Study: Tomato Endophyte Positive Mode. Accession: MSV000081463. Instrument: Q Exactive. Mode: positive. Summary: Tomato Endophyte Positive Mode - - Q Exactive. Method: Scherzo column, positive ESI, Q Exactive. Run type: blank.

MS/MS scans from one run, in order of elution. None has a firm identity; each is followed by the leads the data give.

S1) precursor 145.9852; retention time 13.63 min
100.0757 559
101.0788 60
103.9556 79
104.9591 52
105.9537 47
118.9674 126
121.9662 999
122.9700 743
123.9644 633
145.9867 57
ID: Likely inorganic or metal-containing ion.

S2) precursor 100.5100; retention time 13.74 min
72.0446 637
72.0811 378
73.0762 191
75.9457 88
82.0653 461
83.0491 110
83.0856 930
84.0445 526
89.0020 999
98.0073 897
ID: No confident formula. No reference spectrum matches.

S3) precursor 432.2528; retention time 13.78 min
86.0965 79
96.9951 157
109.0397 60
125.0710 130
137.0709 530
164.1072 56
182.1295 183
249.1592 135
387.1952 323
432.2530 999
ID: Mass differences fit C2H7N to 387.1952. By mass alone: 164.1072 C10H14NO+, 137.0709 C7H9N2O+, 125.0710 C6H9N2O+, 109.0397 C5H5N2O+, 86.0965 C5H12N+. Ranked ion formulas (unconfirmed): C20H38N3O5S+, score 0.39. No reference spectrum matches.

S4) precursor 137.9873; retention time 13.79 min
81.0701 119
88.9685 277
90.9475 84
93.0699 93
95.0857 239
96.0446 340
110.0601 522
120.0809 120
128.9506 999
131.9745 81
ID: No confident formula. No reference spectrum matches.

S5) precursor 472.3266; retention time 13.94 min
71.0858 533 C5H11+
85.1012 282 C6H13+
87.0442 696 C4H7O2+
89.0597 233
103.0390 999 C4H7O3+
121.0648 478 C8H9O+
135.0803 396 C9H11O+
197.1170 534 C11H17O3+
265.1435 232
329.1590 417 C16H25O7+
ID: [M+NH4]+ of C25H42O7; a weak lead is CCCCCCCCCc1ccc(OCCOCCOCCOCCOCC(=O)O)cc1 or something close to it.
Ranked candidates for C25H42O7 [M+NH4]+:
CCCCCCCCCc1ccc(OCCOCCOCCOCCOCC(=O)O)cc1 21%
CCC(C)CCC(CC)c1ccc(OCCOCCOCCOCCOCC(=O)O)cc1 9%
CCCCCCC(C)(C)c1ccc(OCCOCCOCCOCCOCC(=O)O)cc1 (in silico) 5%
other 65%

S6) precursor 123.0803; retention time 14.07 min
72.9375 16
79.0182 5 C5H3O+
79.0545 5 C6H7+
81.0701 29 C6H9+
82.0652 15
90.9478 10
95.0493 10 C6H7O+
95.0856 32 C7H11+
108.0572 5 C7H8O+•
123.0805 999 C8H11O+ precursor
ID: Likely formula C8H10O ([M+H]+, ion C8H11O+).
Ranked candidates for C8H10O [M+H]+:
octa-3,6,7-trien-2-one, C=C=CCC=CC(C)=O 11%
5-methylbicyclo[2.2.1]hept-5-en-2-one, CC1=CC2CC1CC2=O 7%
1-methylbicyclo[2.2.1]hept-5-en-2-one, CC12C=CC(CC1=O)C2 5%
other 77%

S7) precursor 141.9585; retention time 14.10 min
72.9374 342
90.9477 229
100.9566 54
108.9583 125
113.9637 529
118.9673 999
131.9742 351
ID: Probably not a sample metabolite as such: chromium adduct ion, CrC2H4NO3+.

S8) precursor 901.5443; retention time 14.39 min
499.2145 168
517.2259 105 C34H31NO4+•
529.2233 106
531.2401 40 C33H31N4O3+
545.2180 525 C33H29N4O4+
573.2142 173 C34H29N4O5+
591.2595 152 C35H35N4O5+
605.2401 999 C35H33N4O6+
623.2523 215 C35H35N4O7+
ID: Ion formula probably C55H73N4O7+.
Ranked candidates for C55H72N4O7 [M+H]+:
C=Cc1c(C)c2cc3nc(c4c5[nH]c(cc6nc(cc1[nH]2)C(C=O)=C6CC)c(C)c5C(=O)C4(O)C(=O)OC)C(CCC(=O)OCC=C(C)CCCC(C)CCCC(C)CCCC(C)C)C3C 43%
other 57%

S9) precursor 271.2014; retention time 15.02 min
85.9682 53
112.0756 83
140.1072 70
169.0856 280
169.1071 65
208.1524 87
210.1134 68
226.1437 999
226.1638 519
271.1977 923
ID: Mass differences fit C2H7N to 226.1437. By mass alone: 140.1072 C8H14NO+, 112.0756 C6H10NO+. No confident formula. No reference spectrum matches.

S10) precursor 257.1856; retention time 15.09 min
85.0777 41
108.1323 44
155.0702 180 C8H11O3+
212.1283 797 C11H18NO3+
257.1857 999 C13H25N2O3+ precursor
ID: Ion formula probably C13H25N2O3+. A better scan would help confirm this.

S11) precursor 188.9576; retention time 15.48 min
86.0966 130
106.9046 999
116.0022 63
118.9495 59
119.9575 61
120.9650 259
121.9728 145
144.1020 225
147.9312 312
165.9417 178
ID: No confident formula. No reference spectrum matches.
